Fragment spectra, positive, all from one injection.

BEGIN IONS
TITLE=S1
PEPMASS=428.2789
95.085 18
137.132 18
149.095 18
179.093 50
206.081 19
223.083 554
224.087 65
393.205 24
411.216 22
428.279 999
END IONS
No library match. Ranked ion formulas (unconfirmed): C26H38NO4+, score 0.43. Retention time: 498 s.

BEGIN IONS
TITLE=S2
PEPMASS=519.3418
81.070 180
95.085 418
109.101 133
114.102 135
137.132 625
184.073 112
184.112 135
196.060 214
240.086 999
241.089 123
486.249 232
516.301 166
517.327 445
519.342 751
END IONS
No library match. Ranked ion formulas (unconfirmed): C29H47N2O6+, score 0.17. Low-mass fragments fit 109.101 C8H13+, 95.085 C7H11+, 81.070 C6H9+. Retention time: 499 s.

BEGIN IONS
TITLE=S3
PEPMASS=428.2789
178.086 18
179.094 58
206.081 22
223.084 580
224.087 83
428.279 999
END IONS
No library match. Ranked ion formulas (unconfirmed): C26H38NO4+, score 0.52. The first would be C26H37NO4 as [M+H]+. Retention time: 499 s.

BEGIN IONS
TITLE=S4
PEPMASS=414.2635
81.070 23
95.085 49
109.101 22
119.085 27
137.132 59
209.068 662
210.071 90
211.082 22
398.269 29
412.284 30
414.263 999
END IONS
Best ion formula, uncertain: C25H36NO4+. Confidence 0.57. Retention time: 500 s.
Fragment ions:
95.085 = C7H11+
119.085 = C9H11+
414.263 = C25H36NO4+ (precursor)
Possible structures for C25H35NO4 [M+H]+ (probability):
COc1cc2c(c(OC)c1OCC=C(C)CCC=C(C)CCC=C(C)C)CNC2=O (in silico): 0.08
CC(C)=CCCC(C)=CCCC(C)=CCc1c(O)cc2c(c1O)CN(CCO)C2=O: 0.03
other: 0.89

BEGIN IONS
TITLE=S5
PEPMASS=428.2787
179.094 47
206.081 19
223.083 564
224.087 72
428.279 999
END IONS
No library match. Ranked ion formulas (unconfirmed): C26H38NO4+, score 0.42. Retention time: 501 s.

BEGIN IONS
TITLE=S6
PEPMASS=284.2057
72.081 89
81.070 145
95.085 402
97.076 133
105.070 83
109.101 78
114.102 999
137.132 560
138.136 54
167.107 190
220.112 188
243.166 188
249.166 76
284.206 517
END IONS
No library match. Formula: undetermined. Low-mass fragments fit 109.101 C8H13+, 97.076 C5H9N2+, 95.085 C7H11+, 81.070 C6H9+, 72.081 C4H10N+. Retention time: 501 s.

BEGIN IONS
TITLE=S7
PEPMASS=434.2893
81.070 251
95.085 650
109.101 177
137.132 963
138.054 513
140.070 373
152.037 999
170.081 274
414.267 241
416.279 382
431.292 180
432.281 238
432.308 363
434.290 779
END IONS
C25H40NO5+; most likely C25H39NO5 as [M+H]+. No structure assigned. Confidence 0.78. Retention time: 501 s.
Fragment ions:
81.070 = C6H9+
95.085 = C7H11+
109.101 = C8H13+
138.054 = C7H8NO2+
140.070 = C7H10NO2+
170.081 = C8H12NO3+
416.279 = C25H38NO4+
434.290 = C25H40NO5+ (precursor)

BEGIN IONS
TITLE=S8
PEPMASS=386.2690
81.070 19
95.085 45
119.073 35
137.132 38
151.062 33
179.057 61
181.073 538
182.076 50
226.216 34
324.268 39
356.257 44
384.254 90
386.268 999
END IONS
Best ion formula, uncertain: C24H36NO3+. Confidence 0.51. Retention time: 502 s.
Fragment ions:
95.085 = C7H11+
226.216 = C14H28NO+
324.268 = C23H34N+
356.257 = C23H34NO2+
386.268 = C24H36NO3+ (precursor)

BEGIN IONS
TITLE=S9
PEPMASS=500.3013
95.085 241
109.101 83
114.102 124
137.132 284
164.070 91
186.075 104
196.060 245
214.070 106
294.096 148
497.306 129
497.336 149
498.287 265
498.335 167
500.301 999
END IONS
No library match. Ranked ion formulas (unconfirmed): C29H42NO6+, score 0.34. Low-mass fragments fit 95.085 C7H11+. Retention time: 502 s.

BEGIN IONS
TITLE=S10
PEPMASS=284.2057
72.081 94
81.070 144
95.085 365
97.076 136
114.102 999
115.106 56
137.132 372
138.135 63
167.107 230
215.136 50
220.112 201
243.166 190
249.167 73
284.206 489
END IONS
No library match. Formula: undetermined. Low-mass fragments fit 95.085 C7H11+, 81.070 C6H9+, 72.081 C4H10N+. Retention time: 503 s.

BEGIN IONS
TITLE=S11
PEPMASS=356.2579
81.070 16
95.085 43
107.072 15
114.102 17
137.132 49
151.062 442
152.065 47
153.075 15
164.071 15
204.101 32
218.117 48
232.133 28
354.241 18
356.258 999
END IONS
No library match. Ranked ion formulas (unconfirmed): C23H34NO2+, score 0.80. The first would be C23H33NO2 as [M+H]+. If C23H34NO2+: fragments: 232.133 C14H18NO2+, 218.117 C13H16NO2+, 204.101 C12H14NO2+, 95.085 C7H11+. Retention time: 503 s.

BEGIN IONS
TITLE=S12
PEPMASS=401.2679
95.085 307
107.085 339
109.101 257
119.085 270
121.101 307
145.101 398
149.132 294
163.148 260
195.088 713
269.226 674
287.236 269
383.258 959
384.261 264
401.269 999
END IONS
Composition C25H37O4+; not identified further. A better scan would help confirm this. Confidence 0.97. Retention time: 505 s.
Fragment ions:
95.085 = C7H11+
107.085 = C8H11+
109.101 = C8H13+
119.085 = C9H11+
145.101 = C11H13+
149.132 = C11H17+
163.148 = C12H19+
269.226 = C20H29+
287.236 = C20H31O+
383.258 = C25H35O3+
401.269 = C25H37O4+ (precursor)

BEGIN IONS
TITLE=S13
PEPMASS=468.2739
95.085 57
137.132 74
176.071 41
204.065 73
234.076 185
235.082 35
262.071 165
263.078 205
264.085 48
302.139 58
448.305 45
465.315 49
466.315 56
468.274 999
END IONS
Best ion formula, uncertain: C26H39NNaO5+. Another ion of the same compound would help confirm this. Confidence 0.59. Retention time: 505 s.
Fragment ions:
95.085 = C7H11+
176.071 = C10H10NO2+
204.065 = C11H10NO3+
234.076 = C12H12NO4+
262.071 = C13H12NO5+
468.274 = C26H39NNaO5+ (precursor)

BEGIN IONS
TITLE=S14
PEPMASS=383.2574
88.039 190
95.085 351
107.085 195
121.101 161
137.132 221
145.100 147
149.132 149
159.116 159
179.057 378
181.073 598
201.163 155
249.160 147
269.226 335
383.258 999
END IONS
Best ion formula, uncertain: C25H35O3+. Confidence 0.77. Retention time: 506 s.
Fragment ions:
95.085 = C7H11+
107.085 = C8H11+
145.100 = C11H13+
149.132 = C11H17+
159.116 = C12H15+
201.163 = C15H21+
269.226 = C20H29+
383.258 = C25H35O3+ (precursor)

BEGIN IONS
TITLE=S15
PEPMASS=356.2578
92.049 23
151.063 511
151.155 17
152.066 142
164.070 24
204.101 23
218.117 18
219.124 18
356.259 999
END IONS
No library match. Ranked ion formulas (unconfirmed): C23H34NO2+, score 0.60. The first would be C23H33NO2 as [M+H]+. If C23H34NO2+: fragment formulas: 204.101 C12H14NO2+, 164.070 C9H10NO2+, 92.049 C6H6N+. Retention time: 506 s.

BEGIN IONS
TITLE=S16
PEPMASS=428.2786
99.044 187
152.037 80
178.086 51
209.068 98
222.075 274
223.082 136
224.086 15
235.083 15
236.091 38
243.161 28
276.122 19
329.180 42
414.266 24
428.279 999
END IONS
Best ion formula, uncertain: C26H38NO4+. Another ion of the same compound would help confirm this. Confidence 0.78. Retention time: 506 s.
Fragment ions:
99.044 = C5H7O2+
178.086 = C10H12NO2+
222.075 = C11H12NO4+
236.091 = C12H14NO4+
276.122 = C15H18NO4+
414.266 = C25H36NO4+
428.279 = C26H38NO4+ (precursor)

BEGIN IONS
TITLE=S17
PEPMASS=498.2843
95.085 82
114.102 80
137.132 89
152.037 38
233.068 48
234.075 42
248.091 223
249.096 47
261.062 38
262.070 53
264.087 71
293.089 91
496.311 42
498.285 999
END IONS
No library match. Formula: undetermined. Low-mass fragments fit 95.085 C7H11+. Retention time: 507 s.

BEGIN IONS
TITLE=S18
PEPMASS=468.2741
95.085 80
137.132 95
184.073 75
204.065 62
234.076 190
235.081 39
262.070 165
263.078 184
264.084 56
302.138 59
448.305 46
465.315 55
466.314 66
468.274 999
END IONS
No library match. Ranked ion formulas (unconfirmed): C21H43NO8P+, score 0.09. Low-mass fragments fit 95.085 C7H11+. Retention time: 507 s.

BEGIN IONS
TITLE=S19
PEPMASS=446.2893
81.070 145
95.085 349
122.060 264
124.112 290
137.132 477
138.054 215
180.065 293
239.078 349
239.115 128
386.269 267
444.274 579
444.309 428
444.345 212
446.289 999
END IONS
Best ion formula, uncertain: C26H40NO5+. Confidence 0.83. Retention time: 507 s.
Fragment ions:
81.070 = C6H9+
95.085 = C7H11+
122.060 = C7H8NO+
124.112 = C8H14N+
138.054 = C7H8NO2+
180.065 = C9H10NO3+
386.269 = C24H36NO3+
446.289 = C26H40NO5+ (precursor)

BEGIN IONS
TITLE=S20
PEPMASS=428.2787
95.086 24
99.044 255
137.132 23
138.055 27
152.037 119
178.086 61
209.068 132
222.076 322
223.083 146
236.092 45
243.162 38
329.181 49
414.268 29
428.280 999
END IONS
Best ion formula, uncertain: C26H38NO4+. Another ion of the same compound would help confirm this. Confidence 0.78. Retention time: 508 s.
Fragment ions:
95.086 = C7H11+
99.044 = C5H7O2+
138.055 = C7H8NO2+
178.086 = C10H12NO2+
222.076 = C11H12NO4+
236.092 = C12H14NO4+
428.280 = C26H38NO4+ (precursor)

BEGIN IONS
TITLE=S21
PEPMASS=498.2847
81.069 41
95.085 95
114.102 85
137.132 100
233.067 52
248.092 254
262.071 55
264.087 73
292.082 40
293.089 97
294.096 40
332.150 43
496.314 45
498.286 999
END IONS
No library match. Formula: undetermined. Low-mass fragments fit 95.085 C7H11+. Retention time: 508 s.

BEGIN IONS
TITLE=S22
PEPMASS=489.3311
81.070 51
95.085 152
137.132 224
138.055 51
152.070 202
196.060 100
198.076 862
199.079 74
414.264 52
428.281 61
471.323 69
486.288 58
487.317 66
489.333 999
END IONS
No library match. Ranked ion formulas (unconfirmed): C28H45N2O5+, score 0.85. If C28H45N2O5+: assigned ions: 471.323 C28H43N2O4+, 428.281 C26H38NO4+, 414.264 C25H36NO4+, 198.076 C9H12NO4+, 196.060 C9H10NO4+, 152.070 C8H10NO2+, 138.055 C7H8NO2+, 95.085 C7H11+, 81.070 C6H9+. Retention time: 509 s.

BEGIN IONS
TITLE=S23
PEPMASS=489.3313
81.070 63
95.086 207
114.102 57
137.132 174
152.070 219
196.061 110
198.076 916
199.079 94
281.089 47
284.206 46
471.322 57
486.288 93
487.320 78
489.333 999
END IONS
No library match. Formula: undetermined. Low-mass fragments fit 95.086 C7H11+, 81.070 C6H9+. Retention time: 510 s.

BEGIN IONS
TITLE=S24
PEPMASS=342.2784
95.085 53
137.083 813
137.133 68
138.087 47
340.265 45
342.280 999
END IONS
Best ion formula, uncertain: C23H36NO+. Confidence 0.56. Retention time: 511 s.
Fragment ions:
95.085 = C7H11+
342.280 = C23H36NO+ (precursor)

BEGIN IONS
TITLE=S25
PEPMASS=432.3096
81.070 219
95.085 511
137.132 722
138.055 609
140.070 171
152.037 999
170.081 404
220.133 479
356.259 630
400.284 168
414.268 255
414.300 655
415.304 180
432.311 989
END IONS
Best ion formula, uncertain: C26H42NO4+. Confidence 0.79. Retention time: 512 s.
Fragment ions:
81.070 = C6H9+
95.085 = C7H11+
138.055 = C7H8NO2+
140.070 = C7H10NO2+
170.081 = C8H12NO3+
220.133 = C13H18NO2+
356.259 = C23H34NO2+
400.284 = C25H38NO3+
414.300 = C26H40NO3+
432.311 = C26H42NO4+ (precursor)

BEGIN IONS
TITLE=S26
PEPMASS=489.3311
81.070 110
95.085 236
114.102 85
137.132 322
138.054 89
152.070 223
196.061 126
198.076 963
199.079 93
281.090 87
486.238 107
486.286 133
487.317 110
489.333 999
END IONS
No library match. Ranked ion formulas (unconfirmed): C28H45N2O5+, score 0.85. If C28H45N2O5+: main product ions: 198.076 C9H12NO4+, 196.061 C9H10NO4+, 152.070 C8H10NO2+, 138.054 C7H8NO2+, 95.085 C7H11+, 81.070 C6H9+. Retention time: 512 s.

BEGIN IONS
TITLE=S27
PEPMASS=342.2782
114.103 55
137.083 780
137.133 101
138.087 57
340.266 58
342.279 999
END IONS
Best ion formula, uncertain: C23H36NO+. Confidence 0.56. Retention time: 512 s.

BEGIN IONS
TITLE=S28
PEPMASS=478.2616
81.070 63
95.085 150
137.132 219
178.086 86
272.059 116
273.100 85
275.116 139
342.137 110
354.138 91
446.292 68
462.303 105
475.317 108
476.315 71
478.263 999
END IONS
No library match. Ranked ion formulas (unconfirmed): C26H40NO5S+, score 0.30. Low-mass fragments fit 95.085 C7H11+, 81.070 C6H9+. Retention time: 513 s.

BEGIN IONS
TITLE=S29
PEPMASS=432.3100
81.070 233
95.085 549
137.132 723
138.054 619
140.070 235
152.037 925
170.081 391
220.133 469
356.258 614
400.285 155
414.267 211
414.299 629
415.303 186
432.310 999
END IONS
Best ion formula, uncertain: C26H42NO4+. Confidence 0.79. Retention time: 513 s.
Fragment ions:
81.070 = C6H9+
95.085 = C7H11+
138.054 = C7H8NO2+
140.070 = C7H10NO2+
170.081 = C8H12NO3+
220.133 = C13H18NO2+
356.258 = C23H34NO2+
400.285 = C25H38NO3+
414.299 = C26H40NO3+
432.310 = C26H42NO4+ (precursor)

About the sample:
Sample origin: Dictyonella (sponge)
Extract: dichloromethane-methanol (1:1)
Method: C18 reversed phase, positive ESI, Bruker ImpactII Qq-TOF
Material: frozen sponge tissue
Setting: Solomon Islands
Project: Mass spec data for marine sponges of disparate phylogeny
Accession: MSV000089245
